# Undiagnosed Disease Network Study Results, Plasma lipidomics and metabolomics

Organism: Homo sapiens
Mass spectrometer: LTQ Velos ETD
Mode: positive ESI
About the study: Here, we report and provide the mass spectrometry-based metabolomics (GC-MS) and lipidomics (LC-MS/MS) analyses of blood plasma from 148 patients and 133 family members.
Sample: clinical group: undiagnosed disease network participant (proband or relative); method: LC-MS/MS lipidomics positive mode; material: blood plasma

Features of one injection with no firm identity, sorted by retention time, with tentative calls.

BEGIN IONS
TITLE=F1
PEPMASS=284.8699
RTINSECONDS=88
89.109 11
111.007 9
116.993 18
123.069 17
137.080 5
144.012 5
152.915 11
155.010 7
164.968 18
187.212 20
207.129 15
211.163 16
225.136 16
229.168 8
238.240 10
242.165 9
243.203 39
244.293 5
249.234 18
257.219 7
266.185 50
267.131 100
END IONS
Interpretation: Likely inorganic or metal-containing ion. This scan alone may not settle the call. Confidence 0.78.

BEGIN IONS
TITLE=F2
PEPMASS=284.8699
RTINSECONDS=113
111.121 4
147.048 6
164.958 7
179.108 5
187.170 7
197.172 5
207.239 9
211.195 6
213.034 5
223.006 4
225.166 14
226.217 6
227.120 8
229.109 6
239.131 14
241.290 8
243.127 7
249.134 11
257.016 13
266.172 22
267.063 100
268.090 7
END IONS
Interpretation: Likely inorganic or metal-containing ion. This scan alone may not settle the call. Confidence 0.78.

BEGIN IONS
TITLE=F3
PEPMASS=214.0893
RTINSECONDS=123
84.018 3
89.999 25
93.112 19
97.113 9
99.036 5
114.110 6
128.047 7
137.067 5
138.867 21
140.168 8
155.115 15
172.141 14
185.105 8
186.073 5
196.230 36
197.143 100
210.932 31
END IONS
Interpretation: Best ion formula, uncertain: C10H16NO2S+. This scan alone may not settle the call. Some main peaks are unassigned, so the spectrum may be mixed.

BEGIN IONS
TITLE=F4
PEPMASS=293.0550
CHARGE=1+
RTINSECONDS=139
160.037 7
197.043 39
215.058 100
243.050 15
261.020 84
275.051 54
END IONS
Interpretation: Likely inorganic or metal-containing ion. This scan alone may not settle the call. Confidence 0.78.

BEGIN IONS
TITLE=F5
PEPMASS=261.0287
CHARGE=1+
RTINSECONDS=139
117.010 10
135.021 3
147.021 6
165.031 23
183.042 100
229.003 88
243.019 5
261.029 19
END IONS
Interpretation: Likely metal adduct ion. Confidence 0.72.

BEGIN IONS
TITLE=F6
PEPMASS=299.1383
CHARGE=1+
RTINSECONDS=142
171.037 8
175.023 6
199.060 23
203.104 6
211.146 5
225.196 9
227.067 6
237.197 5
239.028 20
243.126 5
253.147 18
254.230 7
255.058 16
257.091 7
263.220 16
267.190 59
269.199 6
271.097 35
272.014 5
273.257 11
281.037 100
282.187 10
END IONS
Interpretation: Best ion formula, uncertain: C17H19N2O3+. This scan alone may not settle the call. Some main peaks are unassigned, so the spectrum may be mixed.

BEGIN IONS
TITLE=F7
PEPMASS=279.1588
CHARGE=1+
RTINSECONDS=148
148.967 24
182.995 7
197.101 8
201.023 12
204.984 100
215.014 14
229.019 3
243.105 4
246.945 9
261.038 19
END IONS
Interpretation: Ion formula C16H23O4+; adduct and structure open. This scan alone may not settle the call. Some main peaks are unassigned, so the spectrum may be mixed.

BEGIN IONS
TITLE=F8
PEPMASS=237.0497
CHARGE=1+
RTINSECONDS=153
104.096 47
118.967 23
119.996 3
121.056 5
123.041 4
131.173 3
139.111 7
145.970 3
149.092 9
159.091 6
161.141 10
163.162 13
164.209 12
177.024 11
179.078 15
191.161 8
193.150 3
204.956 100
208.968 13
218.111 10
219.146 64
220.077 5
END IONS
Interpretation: Formula: undetermined. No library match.

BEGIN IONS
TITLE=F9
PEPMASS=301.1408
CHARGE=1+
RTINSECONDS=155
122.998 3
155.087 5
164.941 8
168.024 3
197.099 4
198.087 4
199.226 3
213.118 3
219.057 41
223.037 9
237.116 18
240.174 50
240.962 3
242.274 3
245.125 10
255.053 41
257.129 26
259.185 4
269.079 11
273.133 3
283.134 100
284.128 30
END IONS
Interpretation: Best ion formula, uncertain: C16H22NaO4+. This scan alone may not settle the call. Some main peaks are unassigned, so the spectrum may be mixed.

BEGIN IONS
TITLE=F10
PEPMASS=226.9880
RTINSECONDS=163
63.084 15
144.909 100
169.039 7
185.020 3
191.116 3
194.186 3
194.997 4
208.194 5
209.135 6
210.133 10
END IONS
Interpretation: Reads as salt cluster ion (C4H7O5Na4+). This scan alone may not settle the call. Confidence 0.95.

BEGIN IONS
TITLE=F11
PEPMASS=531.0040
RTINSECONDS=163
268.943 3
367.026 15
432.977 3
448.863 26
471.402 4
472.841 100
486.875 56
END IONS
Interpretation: Likely inorganic or metal-containing ion. Confidence 0.65.

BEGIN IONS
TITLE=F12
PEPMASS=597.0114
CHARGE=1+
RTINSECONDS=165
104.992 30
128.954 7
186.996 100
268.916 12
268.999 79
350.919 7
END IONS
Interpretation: Reads as salt cluster ion (C14H21O14Na8+). Confidence 0.94.

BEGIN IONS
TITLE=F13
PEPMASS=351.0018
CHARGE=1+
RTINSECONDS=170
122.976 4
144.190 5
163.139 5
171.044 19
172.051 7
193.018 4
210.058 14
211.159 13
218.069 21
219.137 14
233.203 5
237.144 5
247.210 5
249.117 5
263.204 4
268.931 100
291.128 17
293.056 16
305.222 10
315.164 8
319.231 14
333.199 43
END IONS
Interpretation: Reads as salt cluster ion (C8H12O8Na5+). This scan alone may not settle the call. Confidence 0.94.

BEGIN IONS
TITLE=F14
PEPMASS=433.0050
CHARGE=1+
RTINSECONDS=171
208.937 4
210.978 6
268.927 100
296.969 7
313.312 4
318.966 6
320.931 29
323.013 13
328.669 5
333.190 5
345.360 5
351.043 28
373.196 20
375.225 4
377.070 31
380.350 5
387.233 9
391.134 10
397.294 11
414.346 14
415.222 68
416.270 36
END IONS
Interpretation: Reads as salt cluster ion (C10H15O10Na6+). This scan alone may not settle the call. Confidence 0.83.

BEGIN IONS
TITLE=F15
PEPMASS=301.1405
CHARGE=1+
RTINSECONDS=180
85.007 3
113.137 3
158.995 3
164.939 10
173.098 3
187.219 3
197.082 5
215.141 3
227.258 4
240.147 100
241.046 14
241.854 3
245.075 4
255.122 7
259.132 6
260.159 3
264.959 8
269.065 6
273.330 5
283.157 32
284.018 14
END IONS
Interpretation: Ion formula C16H22NaO4+; adduct and structure open. This ion alone may not settle the call.

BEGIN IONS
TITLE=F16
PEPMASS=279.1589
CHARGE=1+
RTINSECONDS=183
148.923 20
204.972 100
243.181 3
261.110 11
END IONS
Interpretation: Ion formula C16H23O4+; adduct and structure open. This scan alone may not settle the call. Some main peaks are unassigned, so the spectrum may be mixed.

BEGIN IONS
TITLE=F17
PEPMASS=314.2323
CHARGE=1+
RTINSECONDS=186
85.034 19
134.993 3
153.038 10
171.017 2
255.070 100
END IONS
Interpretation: Best ion formula, uncertain: C17H32NO4+. This scan alone may not settle the call. Some main peaks are unassigned, so the spectrum may be mixed.

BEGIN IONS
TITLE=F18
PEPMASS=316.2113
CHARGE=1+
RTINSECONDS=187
102.091 6 C5H12NO+
123.117 3 C9H15+ loss of C7H15NO5
148.977 1
159.065 2 C7H11O4+ loss of C9H19NO
176.092 12 C7H14NO4+ loss of C9H16O
184.170 1
216.123 38 C10H18NO4+ loss of C6H12O
255.159 1
256.163 5
257.177 3
260.150 2 C12H22NO5+ loss of C4H8
265.991 1
316.212 100 C16H30NO5+ precursor
END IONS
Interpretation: C16H30NO5+; most likely C16H29NO5 as [M+H]+. No structure assigned. Confidence 0.77.
Chance of each structure for C16H29NO5 [M+H]+: COC(=O)CCC(=O)OCCN1C(C)(C)CC(O)CC1(C)C, p=0.37 | C=C(CC(=O)OC)OOCCN1C(C)(C)CC(O)CC1(C)C, p=0.17 | other, p=0.46

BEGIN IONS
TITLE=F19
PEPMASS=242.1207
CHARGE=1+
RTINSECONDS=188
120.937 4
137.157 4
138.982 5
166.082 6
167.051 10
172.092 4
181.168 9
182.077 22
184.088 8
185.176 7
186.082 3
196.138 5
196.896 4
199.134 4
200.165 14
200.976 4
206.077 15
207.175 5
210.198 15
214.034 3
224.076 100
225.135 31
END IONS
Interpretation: Best ion formula, uncertain: C12H20NO2S+. This scan alone may not settle the call. Some main peaks are unassigned, so the spectrum may be mixed.

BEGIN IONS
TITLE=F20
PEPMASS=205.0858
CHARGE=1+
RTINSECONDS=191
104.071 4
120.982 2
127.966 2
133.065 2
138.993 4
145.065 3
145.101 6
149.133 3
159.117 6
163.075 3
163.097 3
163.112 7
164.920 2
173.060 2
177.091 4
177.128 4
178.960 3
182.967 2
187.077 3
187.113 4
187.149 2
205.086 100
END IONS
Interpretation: Best ion formula, uncertain: C12H13O3+. This scan alone may not settle the call.

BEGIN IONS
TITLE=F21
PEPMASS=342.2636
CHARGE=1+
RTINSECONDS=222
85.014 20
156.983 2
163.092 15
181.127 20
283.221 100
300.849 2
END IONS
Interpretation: Best ion formula, uncertain: C19H36NO4+. This scan alone may not settle the call. Some main peaks are unassigned, so the spectrum may be mixed.

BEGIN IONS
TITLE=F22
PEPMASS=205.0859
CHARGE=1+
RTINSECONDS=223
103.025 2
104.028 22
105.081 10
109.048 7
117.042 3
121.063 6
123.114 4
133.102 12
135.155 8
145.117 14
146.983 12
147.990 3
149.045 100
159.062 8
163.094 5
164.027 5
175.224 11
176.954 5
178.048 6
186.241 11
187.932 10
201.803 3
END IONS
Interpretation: Best ion formula, uncertain: C12H13O3+. This scan alone may not settle the call. Some main peaks are unassigned, so the spectrum may be mixed.
